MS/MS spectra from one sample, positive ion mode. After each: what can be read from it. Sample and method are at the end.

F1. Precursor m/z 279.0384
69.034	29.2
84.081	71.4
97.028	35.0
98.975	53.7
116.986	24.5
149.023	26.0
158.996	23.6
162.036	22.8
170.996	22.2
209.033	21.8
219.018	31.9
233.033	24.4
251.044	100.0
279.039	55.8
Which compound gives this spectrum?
Likely metal adduct ion. Eluted at 20 s.

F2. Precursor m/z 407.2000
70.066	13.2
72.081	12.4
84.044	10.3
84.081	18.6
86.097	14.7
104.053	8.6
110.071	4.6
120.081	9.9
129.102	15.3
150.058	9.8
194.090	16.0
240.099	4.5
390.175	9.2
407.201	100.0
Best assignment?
Neutral losses: NH3 to 390.175. Small ions: 120.081 C8H10N+, 110.071 C5H8N3+, 86.097 C5H12N+, 84.081 C5H10N+, 84.044 C4H6NO+, 72.081 C4H10N+, 70.066 C4H8N+. No confident formula. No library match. Eluted at 28 s.

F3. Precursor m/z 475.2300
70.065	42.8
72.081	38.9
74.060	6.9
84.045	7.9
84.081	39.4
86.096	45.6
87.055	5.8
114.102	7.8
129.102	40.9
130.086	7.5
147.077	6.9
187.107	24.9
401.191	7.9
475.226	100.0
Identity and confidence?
Small ions: 114.102 C5H12N3+, 87.055 C3H7N2O+, 86.096 C5H12N+, 84.081 C5H10N+, 84.045 C4H6NO+, 74.060 C3H8NO+, 72.081 C4H10N+, 70.065 C4H8N+. Formula candidates: C21H35N2O10+ (90% of fragment height). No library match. Eluted at 28 s.

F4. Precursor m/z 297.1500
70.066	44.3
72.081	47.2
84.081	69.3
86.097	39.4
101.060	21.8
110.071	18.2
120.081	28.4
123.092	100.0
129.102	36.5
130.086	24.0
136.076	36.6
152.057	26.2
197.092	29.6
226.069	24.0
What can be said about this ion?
Small ions: 120.081 C8H10N+, 110.071 C5H8N3+, 86.097 C5H12N+, 84.081 C5H10N+, 72.081 C4H10N+, 70.066 C4H8N+. No confident formula. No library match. Eluted at 32 s.

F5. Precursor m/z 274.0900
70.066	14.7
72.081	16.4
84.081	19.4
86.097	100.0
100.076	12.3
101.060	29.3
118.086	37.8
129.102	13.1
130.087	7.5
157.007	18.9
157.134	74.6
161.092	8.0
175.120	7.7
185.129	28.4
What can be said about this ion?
Small ions: 130.087 C6H12NO2+, 118.086 C5H12NO2+, 86.097 C5H12N+, 84.081 C5H10N+, 72.081 C4H10N+, 70.066 C4H8N+. No confident formula. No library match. Eluted at 33 s.

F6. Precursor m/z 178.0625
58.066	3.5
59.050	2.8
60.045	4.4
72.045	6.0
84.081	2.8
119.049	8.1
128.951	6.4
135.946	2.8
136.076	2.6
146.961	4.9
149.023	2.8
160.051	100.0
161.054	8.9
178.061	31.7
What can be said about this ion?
Likely formula C8H7N3O2 ([M+H]+, ion C8H8N3O2+). Eluted at 34 s.

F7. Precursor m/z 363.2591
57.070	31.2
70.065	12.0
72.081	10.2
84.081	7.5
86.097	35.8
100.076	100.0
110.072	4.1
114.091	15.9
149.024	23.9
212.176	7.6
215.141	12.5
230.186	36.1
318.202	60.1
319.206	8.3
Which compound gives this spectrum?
Neutral losses: C2H7N to 318.202. Small ions: 86.097 C5H12N+, 84.081 C5H10N+, 72.081 C4H10N+, 70.065 C4H8N+, 57.070 C4H9+. No confident formula. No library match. Eluted at 38 s.

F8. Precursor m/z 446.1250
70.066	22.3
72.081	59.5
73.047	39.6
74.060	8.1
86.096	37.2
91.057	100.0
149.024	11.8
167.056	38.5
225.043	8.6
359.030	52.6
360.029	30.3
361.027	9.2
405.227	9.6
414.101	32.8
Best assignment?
Neutral losses: CH4O to 414.101. Small ions: 86.096 C5H12N+, 74.060 C3H8NO+, 72.081 C4H10N+, 70.066 C4H8N+. No confident formula. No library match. Eluted at 75 s.

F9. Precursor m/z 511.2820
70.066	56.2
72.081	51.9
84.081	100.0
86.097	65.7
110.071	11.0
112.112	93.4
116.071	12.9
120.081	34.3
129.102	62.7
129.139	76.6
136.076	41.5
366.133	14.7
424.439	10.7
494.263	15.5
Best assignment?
Small ions: 129.139 C7H17N2+, 120.081 C8H10N+, 116.071 C5H10NO2+, 112.112 C7H14N+, 86.097 C5H12N+, 84.081 C5H10N+, 72.081 C4H10N+, 70.066 C4H8N+. No confident formula. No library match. Eluted at 105 s.

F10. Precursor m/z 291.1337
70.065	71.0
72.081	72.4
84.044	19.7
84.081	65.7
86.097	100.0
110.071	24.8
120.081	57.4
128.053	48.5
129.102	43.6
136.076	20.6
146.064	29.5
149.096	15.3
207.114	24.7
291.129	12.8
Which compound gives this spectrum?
Ion formula probably C15H19N2O4+. Eluted at 107 s.

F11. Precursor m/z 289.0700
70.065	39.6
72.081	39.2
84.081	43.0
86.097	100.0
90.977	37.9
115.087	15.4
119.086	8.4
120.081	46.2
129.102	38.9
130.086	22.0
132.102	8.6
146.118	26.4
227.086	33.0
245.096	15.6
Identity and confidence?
Small ions: 130.086 C6H12NO2+, 119.086 C9H11+, 115.087 C5H11N2O+, 86.097 C5H12N+, 84.081 C5H10N+, 72.081 C4H10N+, 70.065 C4H8N+. No confident formula. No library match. Eluted at 119 s.

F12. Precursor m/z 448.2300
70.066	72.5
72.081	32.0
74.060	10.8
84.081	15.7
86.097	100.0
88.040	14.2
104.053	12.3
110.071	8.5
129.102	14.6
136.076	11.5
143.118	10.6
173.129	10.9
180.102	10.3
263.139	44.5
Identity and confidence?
Small ions: 129.102 C6H13N2O+, 88.040 C3H6NO2+, 86.097 C5H12N+, 84.081 C5H10N+, 74.060 C3H8NO+, 72.081 C4H10N+, 70.066 C4H8N+. No confident formula. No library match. Eluted at 122 s.

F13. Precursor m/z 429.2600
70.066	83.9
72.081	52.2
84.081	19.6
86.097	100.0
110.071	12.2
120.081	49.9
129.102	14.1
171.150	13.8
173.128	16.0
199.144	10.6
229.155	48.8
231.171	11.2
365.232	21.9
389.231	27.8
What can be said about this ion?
Small ions: 171.150 C9H19N2O+, 120.081 C8H10N+, 110.071 C5H8N3+, 86.097 C5H12N+, 84.081 C5H10N+, 72.081 C4H10N+, 70.066 C4H8N+. Formula candidates: C21H37N2O7+ (88% of fragment height). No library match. Eluted at 149 s.

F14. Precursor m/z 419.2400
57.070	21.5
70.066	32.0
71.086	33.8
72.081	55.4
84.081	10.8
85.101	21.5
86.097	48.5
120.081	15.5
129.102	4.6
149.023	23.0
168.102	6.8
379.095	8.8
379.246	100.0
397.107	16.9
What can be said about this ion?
Small ions: 120.081 C8H10N+, 86.097 C5H12N+, 85.101 C6H13+, 84.081 C5H10N+, 72.081 C4H10N+, 71.086 C5H11+, 70.066 C4H8N+, 57.070 C4H9+. Formula candidates: C19H35N2O8+ (91% of fragment height). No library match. Eluted at 156 s.

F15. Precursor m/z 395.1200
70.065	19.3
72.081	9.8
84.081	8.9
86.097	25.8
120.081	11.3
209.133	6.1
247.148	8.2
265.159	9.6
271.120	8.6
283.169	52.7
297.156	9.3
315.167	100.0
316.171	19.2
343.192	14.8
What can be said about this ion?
Small ions: 120.081 C8H10N+, 86.097 C5H12N+, 84.081 C5H10N+, 72.081 C4H10N+, 70.065 C4H8N+. No confident formula. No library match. Eluted at 159 s.

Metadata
Sample origin: Rattus norvegicus
Mass spectrometer: Q Exactive
Material: feces
Data set: ONR RatStudy
Repository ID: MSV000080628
